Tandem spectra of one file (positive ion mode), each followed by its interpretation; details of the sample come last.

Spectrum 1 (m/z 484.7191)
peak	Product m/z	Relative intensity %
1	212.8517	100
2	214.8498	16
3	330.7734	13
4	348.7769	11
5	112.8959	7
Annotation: Likely inorganic or metal-containing ion. Observed at 21 s.

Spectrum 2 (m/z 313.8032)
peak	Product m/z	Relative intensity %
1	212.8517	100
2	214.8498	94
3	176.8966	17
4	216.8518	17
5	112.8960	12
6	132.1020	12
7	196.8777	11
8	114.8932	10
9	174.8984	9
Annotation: Likely inorganic or metal-containing ion. Observed at 21 s.

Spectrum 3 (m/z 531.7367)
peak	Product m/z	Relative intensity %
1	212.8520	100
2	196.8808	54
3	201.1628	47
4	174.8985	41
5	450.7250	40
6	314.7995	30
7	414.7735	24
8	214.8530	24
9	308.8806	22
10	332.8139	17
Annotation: Likely inorganic or metal-containing ion. Observed at 22 s.

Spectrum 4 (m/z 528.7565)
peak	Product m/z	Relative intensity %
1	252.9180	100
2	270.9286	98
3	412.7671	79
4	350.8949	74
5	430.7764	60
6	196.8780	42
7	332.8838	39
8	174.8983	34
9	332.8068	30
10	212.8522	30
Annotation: Likely inorganic or metal-containing ion. Observed at 23 s.

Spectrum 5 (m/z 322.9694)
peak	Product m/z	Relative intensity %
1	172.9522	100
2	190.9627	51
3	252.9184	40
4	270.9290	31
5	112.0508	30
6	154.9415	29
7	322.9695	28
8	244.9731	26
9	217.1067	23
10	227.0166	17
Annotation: Likely inorganic or metal-containing ion. Observed at 24 s.

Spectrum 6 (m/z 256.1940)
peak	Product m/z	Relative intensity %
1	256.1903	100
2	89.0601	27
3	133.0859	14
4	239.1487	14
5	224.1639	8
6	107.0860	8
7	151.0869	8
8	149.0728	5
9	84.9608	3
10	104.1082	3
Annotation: No annotation. Observed at 44 s.

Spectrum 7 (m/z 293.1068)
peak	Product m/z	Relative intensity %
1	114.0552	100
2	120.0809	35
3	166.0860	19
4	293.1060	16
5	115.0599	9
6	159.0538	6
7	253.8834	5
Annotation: Tentative formulas, best first: C13H17N4O2S+ 0.56. If right, neutral C13H16N4O2S, [M+H]+. Under C13H17N4O2S+: fragment formulas: 166.0860 C9H12NO2+, 120.0809 C8H10N+, 114.0552 C5H8NO2+. Observed at 92 s.

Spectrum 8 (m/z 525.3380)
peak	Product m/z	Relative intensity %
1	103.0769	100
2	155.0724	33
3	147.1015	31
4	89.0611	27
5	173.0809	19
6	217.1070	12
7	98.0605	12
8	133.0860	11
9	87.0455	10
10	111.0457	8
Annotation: Low-mass fragments fit 98.0605 C5H8NO+. Observed at 228 s.

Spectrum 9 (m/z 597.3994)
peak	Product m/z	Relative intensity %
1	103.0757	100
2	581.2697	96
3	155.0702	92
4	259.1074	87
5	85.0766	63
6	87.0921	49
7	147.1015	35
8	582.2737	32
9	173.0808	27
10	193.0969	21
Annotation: Low-mass fragments fit 103.0757 C5H11O2+, 87.0921 C4H11N2+, 85.0766 C4H9N2+. Observed at 233 s.

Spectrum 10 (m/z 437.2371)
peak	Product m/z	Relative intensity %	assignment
1	155.0702	100
2	173.0809	47	C8H13O4+
3	89.0602	26	C4H9O2+
4	103.0757	24	C5H11O2+
5	217.1071	23	C10H17O5+
6	261.1330	21	C12H21O6+
7	187.0963	20	C9H15O4+
8	111.0443	18	C6H7O2+
9	437.2354	17	precursor
10	133.0876	16
Annotation: C20H37O10+; most likely C20H36O10 as [M+H]+. No structure assigned. Observed at 238 s.
Structure candidates for C20H36O10 [M+H]+, most likely first: O=C1CCCCC(=O)OCCOCCOCCOCCOCCOCCOCCO1 (in silico), p=14%; none of these, p=86%

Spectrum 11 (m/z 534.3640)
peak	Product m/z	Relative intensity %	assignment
1	133.1029	100
2	103.0757	96	C5H11O2+
3	155.0701	74
4	91.0547	70	C7H7+
5	129.0912	46	C7H13O2+
6	103.0880	41
7	89.0611	40
8	217.1069	37	C10H17O5+
9	173.0807	35	C8H13O4+
10	147.1015	30	C7H15O3+
Annotation: C27H52NO9+; most likely C27H48O9 as [M+NH4]+. No structure assigned. Observed at 308 s.

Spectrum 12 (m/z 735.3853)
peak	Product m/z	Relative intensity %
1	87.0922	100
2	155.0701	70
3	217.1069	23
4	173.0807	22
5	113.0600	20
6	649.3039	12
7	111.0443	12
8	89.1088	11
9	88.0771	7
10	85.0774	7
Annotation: Tentative formulas, best first: C41H55N2O10+ 0.19. Low-mass fragments fit 113.0600 C6H9O2+, 111.0443 C6H7O2+, 87.0922 C4H11N2+. Observed at 310 s.

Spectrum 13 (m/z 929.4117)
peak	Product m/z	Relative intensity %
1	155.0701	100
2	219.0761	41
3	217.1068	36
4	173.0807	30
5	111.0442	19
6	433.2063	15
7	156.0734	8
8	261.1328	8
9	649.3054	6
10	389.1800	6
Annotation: Low-mass fragments fit 111.0442 C6H7O2+. Observed at 312 s.

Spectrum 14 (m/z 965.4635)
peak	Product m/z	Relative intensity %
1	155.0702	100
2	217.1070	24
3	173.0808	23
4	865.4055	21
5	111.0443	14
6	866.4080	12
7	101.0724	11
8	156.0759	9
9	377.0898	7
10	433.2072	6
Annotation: Low-mass fragments fit 111.0443 C6H7O2+. Observed at 332 s.

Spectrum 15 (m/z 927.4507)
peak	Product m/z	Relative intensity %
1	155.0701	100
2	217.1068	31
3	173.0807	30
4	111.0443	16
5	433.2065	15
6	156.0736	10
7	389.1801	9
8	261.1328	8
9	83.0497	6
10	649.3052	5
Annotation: Low-mass fragments fit 111.0443 C6H7O2+, 83.0497 C5H7O+. Observed at 339 s.

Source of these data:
Sample origin: Homo sapiens
Instrument: Q Exactive
Study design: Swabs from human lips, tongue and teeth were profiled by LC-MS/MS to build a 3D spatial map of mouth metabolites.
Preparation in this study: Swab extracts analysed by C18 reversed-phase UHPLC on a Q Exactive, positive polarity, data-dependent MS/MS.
Material: mouth swab
Method: C18 RP-UHPLC, Q Exactive, positive mode
Dataset: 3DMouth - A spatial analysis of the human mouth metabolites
Keywords: Human, Swab, Mouth, Teeth
MassIVE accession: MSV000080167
